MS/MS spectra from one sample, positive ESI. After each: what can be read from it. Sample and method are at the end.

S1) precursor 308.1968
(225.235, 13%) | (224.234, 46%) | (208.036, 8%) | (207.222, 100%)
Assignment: Ion formula C16H26N3O3+; adduct and structure open. This scan alone may not settle the call. Much of the strong signal is not assigned to this ion. Retention 10.8 min.

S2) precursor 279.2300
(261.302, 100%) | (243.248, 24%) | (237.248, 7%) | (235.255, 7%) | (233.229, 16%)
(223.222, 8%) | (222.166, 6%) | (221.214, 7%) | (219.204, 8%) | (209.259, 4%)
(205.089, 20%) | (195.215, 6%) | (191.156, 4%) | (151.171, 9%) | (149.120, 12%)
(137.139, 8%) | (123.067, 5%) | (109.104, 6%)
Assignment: Ion formula C18H31O2+; adduct and structure open. This scan alone may not settle the call. Much of the strong signal is not assigned to this ion. Retention 11.1 min.

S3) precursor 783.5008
(766.644, 9%) | (765.799, 16%) | (765.008, 3%) | (751.588, 13%) | (725.645, 4%)
(724.380, 4%) | (723.398, 5%) | (669.726, 3%) | (663.658, 3%) | (651.667, 4%)
(629.512, 4%) | (587.978, 5%) | (517.326, 4%) | (392.359, 100%) "C19H46N5O3+" | (374.383, 14%)
(308.373, 3%)
Assignment: Best ion formula, uncertain: C42H67N6O8+. This ion alone may not settle the call. Retention 10.4 min.

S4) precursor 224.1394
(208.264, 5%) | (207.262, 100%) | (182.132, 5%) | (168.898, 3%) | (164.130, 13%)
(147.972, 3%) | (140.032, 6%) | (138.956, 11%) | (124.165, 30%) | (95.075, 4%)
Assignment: Ion formula C11H18N3O2+; adduct and structure open. This scan alone may not settle the call. Much of the strong signal is not assigned to this ion. Retention 10.6 min.

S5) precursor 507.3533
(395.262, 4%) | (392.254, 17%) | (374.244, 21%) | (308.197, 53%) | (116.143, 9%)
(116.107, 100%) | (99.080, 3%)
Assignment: Low-mass fragments fit 116.143 C7H18N+. Tentative formulas, best first: C27H47N4O5+ (95% of fragment height). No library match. Retention 10.6 min.

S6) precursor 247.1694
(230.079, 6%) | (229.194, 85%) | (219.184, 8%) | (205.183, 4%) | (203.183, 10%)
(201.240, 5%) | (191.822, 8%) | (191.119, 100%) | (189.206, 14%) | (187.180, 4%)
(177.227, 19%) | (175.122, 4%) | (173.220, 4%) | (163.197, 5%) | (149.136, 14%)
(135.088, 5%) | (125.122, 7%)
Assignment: Ion formula C16H23O2+; adduct and structure open. This scan alone may not settle the call. Much of the strong signal is not assigned to this ion. Retention 11.0 min.

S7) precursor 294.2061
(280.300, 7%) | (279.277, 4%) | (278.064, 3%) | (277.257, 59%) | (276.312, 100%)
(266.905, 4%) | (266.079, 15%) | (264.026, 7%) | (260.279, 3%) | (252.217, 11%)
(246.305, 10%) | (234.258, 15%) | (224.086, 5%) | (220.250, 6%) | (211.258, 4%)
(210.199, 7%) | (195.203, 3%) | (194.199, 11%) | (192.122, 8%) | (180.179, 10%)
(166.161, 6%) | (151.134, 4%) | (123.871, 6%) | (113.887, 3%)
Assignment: Best ion formula, uncertain: C17H28NO3+. Much of the strong signal is not assigned to this ion. Retention 10.9 min.

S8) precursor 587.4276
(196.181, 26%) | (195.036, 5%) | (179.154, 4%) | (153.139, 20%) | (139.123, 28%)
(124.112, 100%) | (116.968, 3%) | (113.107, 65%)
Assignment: Low-mass fragments fit 153.139 C9H17N2+, 139.123 C8H15N2+, 124.112 C8H14N+, 113.107 C6H13N2+. No formula scored well. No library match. Retention 10.5 min.

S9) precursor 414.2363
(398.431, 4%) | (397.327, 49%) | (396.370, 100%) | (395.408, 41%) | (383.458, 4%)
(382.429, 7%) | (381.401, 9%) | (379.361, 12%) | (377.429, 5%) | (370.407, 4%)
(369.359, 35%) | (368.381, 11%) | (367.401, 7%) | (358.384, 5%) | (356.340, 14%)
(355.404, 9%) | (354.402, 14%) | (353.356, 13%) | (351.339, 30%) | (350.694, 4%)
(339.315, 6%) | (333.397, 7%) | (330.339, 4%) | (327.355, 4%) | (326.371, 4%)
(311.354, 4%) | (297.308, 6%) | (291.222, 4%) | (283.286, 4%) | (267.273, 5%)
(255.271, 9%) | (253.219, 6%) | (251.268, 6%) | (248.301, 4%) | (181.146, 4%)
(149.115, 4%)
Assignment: Ion formula C21H33N3NaO4+; adduct and structure open. This ion alone may not settle the call. Retention 10.5 min.

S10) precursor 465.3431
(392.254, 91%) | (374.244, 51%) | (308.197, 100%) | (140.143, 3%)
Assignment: Tentative formulas, best first: C25H45N4O4+ (97% of fragment height). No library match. Retention 10.5 min.

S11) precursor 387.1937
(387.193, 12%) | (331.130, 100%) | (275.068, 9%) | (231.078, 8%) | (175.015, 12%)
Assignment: Losses from the precursor: C4H8 to 331.130. Tentative formulas, best first: C19H32O6P+ (100% of fragment height). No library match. Retention 10.5 min.

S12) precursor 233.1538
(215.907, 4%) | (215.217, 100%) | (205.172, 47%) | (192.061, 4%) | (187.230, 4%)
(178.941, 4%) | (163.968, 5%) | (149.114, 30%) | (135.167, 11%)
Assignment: Ion formula C15H21O2+; adduct and structure open. This scan alone may not settle the call. Much of the strong signal is not assigned to this ion. Retention 11.2 min.

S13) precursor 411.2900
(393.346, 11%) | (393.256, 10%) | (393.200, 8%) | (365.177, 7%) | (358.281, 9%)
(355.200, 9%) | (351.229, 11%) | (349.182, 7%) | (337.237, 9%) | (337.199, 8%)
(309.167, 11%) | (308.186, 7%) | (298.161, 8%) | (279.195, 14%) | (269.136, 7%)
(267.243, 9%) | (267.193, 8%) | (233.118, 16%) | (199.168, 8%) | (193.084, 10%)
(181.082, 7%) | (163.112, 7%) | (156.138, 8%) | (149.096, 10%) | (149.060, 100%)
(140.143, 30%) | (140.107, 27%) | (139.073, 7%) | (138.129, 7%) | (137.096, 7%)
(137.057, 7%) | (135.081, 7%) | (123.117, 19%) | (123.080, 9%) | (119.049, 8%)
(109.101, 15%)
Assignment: Low-mass fragments fit 163.112 C11H15O+, 140.143 C9H18N+, 135.081 C9H11O+, 123.117 C9H15+, 109.101 C8H13+. No formula scored well. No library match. Retention 10.9 min.

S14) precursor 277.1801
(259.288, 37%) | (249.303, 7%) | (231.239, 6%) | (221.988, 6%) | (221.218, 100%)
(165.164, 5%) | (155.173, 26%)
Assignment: Best ion formula, uncertain: C17H25O3+. This ion alone may not settle the call. Much of the strong signal is not assigned to this ion. Retention 11.0 min.

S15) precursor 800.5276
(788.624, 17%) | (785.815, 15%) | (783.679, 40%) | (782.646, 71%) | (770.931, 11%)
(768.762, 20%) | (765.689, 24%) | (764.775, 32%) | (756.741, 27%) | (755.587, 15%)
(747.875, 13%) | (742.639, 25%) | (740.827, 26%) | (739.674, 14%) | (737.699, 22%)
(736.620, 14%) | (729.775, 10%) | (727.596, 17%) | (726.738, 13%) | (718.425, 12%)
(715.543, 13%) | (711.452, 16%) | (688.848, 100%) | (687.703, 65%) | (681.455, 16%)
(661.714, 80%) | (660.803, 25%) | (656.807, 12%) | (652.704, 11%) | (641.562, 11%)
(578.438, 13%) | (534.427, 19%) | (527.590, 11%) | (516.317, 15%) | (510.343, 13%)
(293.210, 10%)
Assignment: Best ion formula, uncertain: C42H70N7O8+. This ion alone may not settle the call. Much of the strong signal is not assigned to this ion. Retention 10.4 min.

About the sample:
Sample origin: Homo sapiens
Acquired on: LTQ Orbitrap Velos
Preparation in this study: MPLEx chloroform/methanol extraction of cell monolayers; lipid (organic) phase analysed by LC-MS/MS on an LTQ Orbitrap Velos, positive mode, HSS T3 column.
Method: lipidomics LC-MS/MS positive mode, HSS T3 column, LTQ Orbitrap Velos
Treatment: icMERS-CoV infection
Material: primary human airway epithelial cells
Time: 12 h
Study: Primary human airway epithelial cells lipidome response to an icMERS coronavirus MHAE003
